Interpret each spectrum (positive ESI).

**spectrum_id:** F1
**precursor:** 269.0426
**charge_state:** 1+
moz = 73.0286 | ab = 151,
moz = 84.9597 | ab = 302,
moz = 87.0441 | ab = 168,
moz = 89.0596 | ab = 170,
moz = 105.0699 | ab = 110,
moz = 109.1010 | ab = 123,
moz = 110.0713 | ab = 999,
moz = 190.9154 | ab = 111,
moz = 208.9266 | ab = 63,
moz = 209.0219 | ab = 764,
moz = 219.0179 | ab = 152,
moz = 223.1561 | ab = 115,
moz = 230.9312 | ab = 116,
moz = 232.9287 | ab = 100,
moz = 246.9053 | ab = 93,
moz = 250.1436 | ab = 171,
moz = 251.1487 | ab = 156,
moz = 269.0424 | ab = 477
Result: Losses from the precursor: C2H4O2 to 209.0219. Low-mass fragments fit 110.0713 C5H8N3+, 89.0596 C4H9O2+, 87.0441 C4H7O2+, 73.0286 C3H5O2+. Possible markers: 110.0713 (histidine immonium), 89.0596 (polyethylene glycol unit). No formula scored well. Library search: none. RT 105 s.

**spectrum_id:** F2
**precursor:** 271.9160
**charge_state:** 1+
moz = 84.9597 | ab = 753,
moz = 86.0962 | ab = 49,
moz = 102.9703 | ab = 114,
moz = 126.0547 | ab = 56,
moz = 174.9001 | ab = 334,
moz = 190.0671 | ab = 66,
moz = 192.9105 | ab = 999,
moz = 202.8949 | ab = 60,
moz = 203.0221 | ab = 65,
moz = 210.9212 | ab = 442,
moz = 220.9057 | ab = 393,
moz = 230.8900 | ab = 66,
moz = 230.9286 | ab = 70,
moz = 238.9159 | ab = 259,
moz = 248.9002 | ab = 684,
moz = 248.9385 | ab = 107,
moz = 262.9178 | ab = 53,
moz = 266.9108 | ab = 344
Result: Likely inorganic or metal-containing ion. RT 105 s.

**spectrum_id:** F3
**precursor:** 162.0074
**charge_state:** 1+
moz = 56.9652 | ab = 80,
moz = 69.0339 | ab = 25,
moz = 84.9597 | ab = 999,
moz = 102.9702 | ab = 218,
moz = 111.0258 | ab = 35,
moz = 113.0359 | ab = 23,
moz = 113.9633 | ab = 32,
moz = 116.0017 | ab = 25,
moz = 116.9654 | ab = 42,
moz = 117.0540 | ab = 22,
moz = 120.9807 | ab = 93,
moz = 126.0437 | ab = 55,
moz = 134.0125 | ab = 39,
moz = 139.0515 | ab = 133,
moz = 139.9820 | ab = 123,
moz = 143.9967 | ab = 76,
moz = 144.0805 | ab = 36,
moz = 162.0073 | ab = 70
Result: Likely metal adduct ion. RT 106 s.

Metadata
Organism or sample type: Homo sapiens
MS platform: Q Exactive
Study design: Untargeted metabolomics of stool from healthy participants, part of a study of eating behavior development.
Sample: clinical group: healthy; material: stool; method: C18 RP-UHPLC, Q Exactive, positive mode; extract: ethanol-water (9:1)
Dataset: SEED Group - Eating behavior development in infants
